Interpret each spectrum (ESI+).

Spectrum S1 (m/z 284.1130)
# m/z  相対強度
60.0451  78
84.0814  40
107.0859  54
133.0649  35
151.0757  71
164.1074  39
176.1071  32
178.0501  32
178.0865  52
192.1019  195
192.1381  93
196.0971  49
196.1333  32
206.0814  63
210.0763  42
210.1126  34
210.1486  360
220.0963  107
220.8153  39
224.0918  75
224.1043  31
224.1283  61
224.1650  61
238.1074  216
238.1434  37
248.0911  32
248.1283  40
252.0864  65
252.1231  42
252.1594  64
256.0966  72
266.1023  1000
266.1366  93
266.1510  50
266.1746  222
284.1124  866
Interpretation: C13H18NO6+; most likely C13H17NO6 as [M+H]+. No structure assigned. (p = 0.87). Retention 293 s.
Annotated peaks: 60.0451 C2H6NO+ | 107.0859 C8H11+ | 151.0757 C9H11O2+ | 178.0865 C10H12NO2+ | 192.1019 C11H14NO2+ loss of C2H4O4 | 196.0971 C10H14NO3+ loss of C3H4O3 | 206.0814 C11H12NO3+ loss of C2H6O3 | 210.0763 C10H12NO4+ loss of C3H6O2 | 224.0918 C11H14NO4+ loss of C2H4O2 | 238.1074 C12H16NO4+ loss of CH2O2 | 266.1023 C13H16NO5+ loss of H2O | 284.1124 C13H18NO6+ (precursor)

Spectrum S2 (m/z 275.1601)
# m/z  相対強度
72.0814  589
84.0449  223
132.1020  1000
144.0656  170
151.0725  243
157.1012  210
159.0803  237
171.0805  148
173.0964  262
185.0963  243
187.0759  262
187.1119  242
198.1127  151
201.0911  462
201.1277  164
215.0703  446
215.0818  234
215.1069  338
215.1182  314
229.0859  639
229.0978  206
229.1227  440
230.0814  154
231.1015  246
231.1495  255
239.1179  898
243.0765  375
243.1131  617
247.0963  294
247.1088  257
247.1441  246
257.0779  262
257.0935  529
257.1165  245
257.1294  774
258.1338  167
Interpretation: C12H23N2O5+; most likely C12H22N2O5 as [M+H]+. No structure assigned. Retention 302 s.

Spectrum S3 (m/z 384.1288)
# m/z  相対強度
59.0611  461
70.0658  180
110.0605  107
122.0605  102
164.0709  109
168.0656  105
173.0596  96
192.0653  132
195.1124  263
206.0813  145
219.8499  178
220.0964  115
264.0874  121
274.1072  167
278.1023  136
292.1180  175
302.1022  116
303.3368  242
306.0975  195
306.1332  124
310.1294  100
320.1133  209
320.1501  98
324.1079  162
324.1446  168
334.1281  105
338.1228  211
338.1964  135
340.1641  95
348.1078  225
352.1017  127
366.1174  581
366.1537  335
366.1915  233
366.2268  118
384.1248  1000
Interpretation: Losses from the precursor: C2H4O2 to 324.1079, CH2O2 + H2O to 320.1133, C2H2O3 to 310.1294. By mass alone: 122.0605 C7H8NO+, 110.0605 C6H8NO+, 70.0658 C4H8N+, 59.0611 C2H7N2+. Often a marker: 70.0658 (proline immonium); isomers are possible. No confident formula. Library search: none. Retention 303 s.

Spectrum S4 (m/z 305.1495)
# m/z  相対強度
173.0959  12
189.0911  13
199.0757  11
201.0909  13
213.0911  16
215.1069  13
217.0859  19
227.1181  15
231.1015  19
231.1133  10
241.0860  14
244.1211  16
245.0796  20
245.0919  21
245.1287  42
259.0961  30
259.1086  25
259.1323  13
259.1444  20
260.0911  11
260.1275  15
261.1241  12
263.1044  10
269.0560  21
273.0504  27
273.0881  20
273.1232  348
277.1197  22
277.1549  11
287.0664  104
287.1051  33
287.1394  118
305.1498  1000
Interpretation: C16H21N2O4+; most likely C16H20N2O4 as [M+H]+. No structure assigned. (p = 0.86). Retention 305 s.
Annotated peaks: 213.0911 C14H13O2+ loss of C2H8N2O2 | 217.0859 C13H13O3+ loss of C3H8N2O | 227.1181 C14H15N2O+ loss of C2H6O3 | 231.1015 C14H15O3+ loss of C2H6N2O | 245.1287 C14H17N2O2+ loss of C2H4O2 | 259.1086 C14H15N2O3+ loss of C2H6O | 259.1444 C15H19N2O2+ loss of CH2O2 | 273.1232 C15H17N2O3+ loss of CH4O | 277.1197 C14H17N2O4+ loss of C2H4 | 287.1394 C16H19N2O3+ loss of H2O | 305.1498 C16H21N2O4+ (precursor)
Structure candidates for C16H20N2O4 [M+H]+, most likely first: Tomaymycin, CC=C1CC2C(OC)Nc3cc(O)c(OC)cc3C(=O)N2C1 (27%) | other (73%)

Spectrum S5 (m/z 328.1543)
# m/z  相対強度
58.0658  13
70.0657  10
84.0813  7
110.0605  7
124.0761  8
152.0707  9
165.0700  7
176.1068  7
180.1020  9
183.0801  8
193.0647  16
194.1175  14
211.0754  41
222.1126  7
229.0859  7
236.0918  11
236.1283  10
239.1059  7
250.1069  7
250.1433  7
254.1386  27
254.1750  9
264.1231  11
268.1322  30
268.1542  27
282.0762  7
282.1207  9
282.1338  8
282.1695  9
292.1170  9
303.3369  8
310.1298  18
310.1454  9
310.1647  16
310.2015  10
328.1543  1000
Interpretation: C19H22NO4+; most likely C19H21NO4 as [M+H]+. No structure assigned. Retention 312 s.

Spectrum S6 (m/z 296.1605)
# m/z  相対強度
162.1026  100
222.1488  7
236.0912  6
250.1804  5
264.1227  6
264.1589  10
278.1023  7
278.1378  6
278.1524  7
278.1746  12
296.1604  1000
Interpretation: Ion formula probably C14H22N3O4+. This ion alone may not settle the call. (p = 0.84). Retention 320 s.
Annotated peaks: 162.1026 C9H12N3+ | 222.1488 C13H20NO2+ loss of CH2N2O2 | 296.1604 C14H22N3O4+ (precursor)

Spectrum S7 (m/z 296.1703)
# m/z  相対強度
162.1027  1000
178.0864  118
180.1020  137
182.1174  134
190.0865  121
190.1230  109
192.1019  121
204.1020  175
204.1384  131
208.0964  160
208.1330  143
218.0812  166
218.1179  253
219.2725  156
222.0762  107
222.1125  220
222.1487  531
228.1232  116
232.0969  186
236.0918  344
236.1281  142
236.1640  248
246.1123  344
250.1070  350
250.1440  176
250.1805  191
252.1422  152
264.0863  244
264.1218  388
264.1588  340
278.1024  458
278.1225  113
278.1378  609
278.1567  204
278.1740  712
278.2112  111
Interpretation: By mass alone: 162.1027 C9H12N3+. No confident formula. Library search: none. Retention 323 s.

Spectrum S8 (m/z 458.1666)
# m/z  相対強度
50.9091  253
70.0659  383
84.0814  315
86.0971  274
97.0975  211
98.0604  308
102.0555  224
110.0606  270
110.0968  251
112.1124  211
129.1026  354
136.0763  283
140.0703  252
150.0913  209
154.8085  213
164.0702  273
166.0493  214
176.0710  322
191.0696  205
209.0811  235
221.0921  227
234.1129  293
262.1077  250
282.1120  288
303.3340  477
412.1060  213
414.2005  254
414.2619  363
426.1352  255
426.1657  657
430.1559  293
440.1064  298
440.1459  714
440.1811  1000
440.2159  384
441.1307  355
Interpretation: By mass alone: 136.0763 C8H10NO+, 129.1026 C6H13N2O+, 112.1124 C7H14N+, 110.0968 C7H12N+, 110.0606 C6H8NO+, 102.0555 C4H8NO2+, 98.0604 C5H8NO+, 86.0971 C5H12N+, 84.0814 C5H10N+, 70.0659 C4H8N+. Often a marker: 136.0763 (tyrosine immonium), 86.0971 (leucine or isoleucine immonium), 84.0814 (lysine or pipecolate immonium); isomers are possible. No confident formula. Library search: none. Retention 325 s.

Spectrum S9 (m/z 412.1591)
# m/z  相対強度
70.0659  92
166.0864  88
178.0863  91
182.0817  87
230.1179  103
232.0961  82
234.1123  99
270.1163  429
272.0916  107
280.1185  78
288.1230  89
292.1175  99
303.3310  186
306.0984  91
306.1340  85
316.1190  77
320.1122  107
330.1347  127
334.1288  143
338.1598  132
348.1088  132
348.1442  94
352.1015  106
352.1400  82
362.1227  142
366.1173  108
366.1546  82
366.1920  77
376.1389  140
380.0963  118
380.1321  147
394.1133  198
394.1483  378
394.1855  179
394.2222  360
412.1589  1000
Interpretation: Losses from the precursor: 2 H2O to 376.1389, C2H4O2 to 352.1400, CH2O2 + H2O to 348.1442, C2H2O3 to 338.1598. By mass alone: 70.0659 C4H8N+. Often a marker: 70.0659 (proline immonium); isomers are possible. No confident formula. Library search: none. Retention 331 s.

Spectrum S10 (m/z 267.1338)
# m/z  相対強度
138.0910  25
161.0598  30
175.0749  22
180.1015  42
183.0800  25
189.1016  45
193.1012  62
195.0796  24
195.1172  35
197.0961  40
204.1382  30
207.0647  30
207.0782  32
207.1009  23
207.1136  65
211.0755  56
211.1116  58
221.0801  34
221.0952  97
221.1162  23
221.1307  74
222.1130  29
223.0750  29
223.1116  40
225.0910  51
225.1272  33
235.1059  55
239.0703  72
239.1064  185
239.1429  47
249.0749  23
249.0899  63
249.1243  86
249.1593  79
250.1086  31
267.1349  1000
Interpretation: Ion formula probably C13H19N2O4+. Retention 332 s.

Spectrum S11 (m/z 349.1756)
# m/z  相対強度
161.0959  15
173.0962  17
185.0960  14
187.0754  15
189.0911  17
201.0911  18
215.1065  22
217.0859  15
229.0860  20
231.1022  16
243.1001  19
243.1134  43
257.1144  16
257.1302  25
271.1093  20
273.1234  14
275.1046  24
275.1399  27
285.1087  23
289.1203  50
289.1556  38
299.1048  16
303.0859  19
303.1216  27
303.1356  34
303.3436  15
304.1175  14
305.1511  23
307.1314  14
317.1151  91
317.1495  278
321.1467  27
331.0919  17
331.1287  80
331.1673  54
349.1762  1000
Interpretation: Ion formula probably C18H25N2O5+. (p = 0.79). Retention 341 s.
Annotated peaks: 161.0959 C11H13O+ | 173.0962 C12H13O+ | 185.0960 C13H13O+ | 187.0754 C12H11O2+ | 189.0911 C12H13O2+ | 201.0911 C13H13O2+ | 215.1065 C14H15O2+ | 217.0859 C13H13O3+ | 229.0860 C14H13O3+ | 231.1022 C14H15O3+ | 243.1134 C14H15N2O2+ | 257.1144 C11H17N2O5+ loss of C7H8 | 257.1302 C15H17N2O2+ loss of C3H8O3 | 271.1093 C15H15N2O3+ loss of C3H10O2 | 273.1234 C15H17N2O3+ loss of C3H8O2 | 275.1046 C14H15N2O4+ loss of C4H10O | 275.1399 C15H19N2O3+ loss of C3H6O2 | 289.1203 C15H17N2O4+ loss of C3H8O | 289.1556 C16H21N2O3+ loss of C2H4O2 | 303.1356 C16H19N2O4+ loss of C2H6O | 305.1511 C16H21N2O4+ loss of C2H4O | 317.1495 C17H21N2O4+ loss of CH4O | 321.1467 C16H21N2O5+ loss of C2H4 | 331.1673 C18H23N2O4+ loss of H2O | 349.1762 C18H25N2O5+ (precursor)

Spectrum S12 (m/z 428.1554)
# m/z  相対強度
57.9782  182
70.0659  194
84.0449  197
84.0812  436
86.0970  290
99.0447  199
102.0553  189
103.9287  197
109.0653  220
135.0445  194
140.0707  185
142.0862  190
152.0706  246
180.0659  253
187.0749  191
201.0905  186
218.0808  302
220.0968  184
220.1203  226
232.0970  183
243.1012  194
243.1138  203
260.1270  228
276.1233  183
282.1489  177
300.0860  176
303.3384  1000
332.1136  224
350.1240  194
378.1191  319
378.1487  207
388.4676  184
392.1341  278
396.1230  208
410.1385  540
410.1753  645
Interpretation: By mass alone: 140.0707 C7H10NO2+, 109.0653 C7H9O+, 102.0553 C4H8NO2+, 99.0447 C5H7O2+, 86.0970 C5H12N+, 84.0812 C5H10N+, 84.0449 C4H6NO+, 70.0659 C4H8N+. Often a marker: 86.0970 (leucine or isoleucine immonium), 84.0812 (lysine or pipecolate immonium), 84.0449 (glutamate or glutamine fragment); isomers are possible. No confident formula. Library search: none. Retention 345 s.

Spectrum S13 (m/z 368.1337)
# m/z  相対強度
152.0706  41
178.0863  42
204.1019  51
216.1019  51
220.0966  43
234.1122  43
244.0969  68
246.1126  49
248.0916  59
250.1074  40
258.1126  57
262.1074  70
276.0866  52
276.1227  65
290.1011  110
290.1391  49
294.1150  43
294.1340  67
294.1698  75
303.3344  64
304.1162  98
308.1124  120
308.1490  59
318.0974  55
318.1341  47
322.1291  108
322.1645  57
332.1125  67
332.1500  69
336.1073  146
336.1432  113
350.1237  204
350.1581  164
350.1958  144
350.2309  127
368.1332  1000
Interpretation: Ion formula probably C17H22NO8+. This spectrum alone may not be enough to confirm it. Retention 347 s.

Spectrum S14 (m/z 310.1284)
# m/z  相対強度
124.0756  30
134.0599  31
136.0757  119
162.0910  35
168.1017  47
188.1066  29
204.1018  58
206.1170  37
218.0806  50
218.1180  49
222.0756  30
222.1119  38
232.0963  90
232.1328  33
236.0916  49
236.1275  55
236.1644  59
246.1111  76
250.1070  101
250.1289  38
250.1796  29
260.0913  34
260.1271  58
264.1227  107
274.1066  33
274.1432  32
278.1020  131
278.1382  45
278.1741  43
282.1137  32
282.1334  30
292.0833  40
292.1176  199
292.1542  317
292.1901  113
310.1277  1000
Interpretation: The ion is C15H20NO6+. Retention 347 s.

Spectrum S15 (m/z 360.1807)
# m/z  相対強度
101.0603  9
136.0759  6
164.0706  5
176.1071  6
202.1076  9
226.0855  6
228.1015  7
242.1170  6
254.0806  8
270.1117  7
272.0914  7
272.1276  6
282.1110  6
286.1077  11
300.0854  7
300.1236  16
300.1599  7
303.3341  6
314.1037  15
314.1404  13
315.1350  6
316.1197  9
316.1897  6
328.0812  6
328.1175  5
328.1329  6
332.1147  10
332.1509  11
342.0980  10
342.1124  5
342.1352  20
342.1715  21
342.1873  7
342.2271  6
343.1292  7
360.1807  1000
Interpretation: Ion formula probably C20H26NO5+. Retention 348 s.

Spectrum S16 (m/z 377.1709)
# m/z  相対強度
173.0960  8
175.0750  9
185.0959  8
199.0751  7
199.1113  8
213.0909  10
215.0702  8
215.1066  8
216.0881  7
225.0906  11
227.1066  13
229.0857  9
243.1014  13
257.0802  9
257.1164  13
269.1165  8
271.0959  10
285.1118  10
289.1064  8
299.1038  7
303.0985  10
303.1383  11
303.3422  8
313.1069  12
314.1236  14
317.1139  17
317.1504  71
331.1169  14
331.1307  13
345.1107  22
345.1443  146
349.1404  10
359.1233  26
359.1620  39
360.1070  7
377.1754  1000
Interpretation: Losses from the precursor: H2O to 359.1620, C2H4O2 to 317.1504. Formula candidates: C19H25N2O6+ (score 0.77, explains 58%). The first would be C19H24N2O6 as [M+H]+. If C19H25N2O6+: main product ions: 359.1620 C19H23N2O5+, 349.1404 C17H21N2O6+, 345.1443 C18H21N2O5+, 331.1307 C17H19N2O5+, 317.1504 C17H21N2O4+, 317.1139 C16H17N2O5+, 313.1069 C18H17O5+, 303.0985 C15H15N2O5+, 299.1038 C16H15N2O4+, 229.0857 C14H13O3+, 227.1066 C15H15O2+, 216.0881 C9H14NO5+, 215.1066 C14H15O2+, 215.0702 C13H11O3+, 213.0909 C14H13O2+, 199.0751 C13H11O2+, 185.0959 C13H13O+, 175.0750 C11H11O2+, 173.0960 C12H13O+. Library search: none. Retention 352 s.

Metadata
Listed for the study as a whole: Synechococcus, environmental samples
Instrument: Orbitrap QExactive HF
Preparation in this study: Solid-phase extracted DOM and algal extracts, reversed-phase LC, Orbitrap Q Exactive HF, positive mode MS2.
Material: mixture of algal extract and marine DOM
Study: DOM Interlab-LCMS 2021 - lab15
Repository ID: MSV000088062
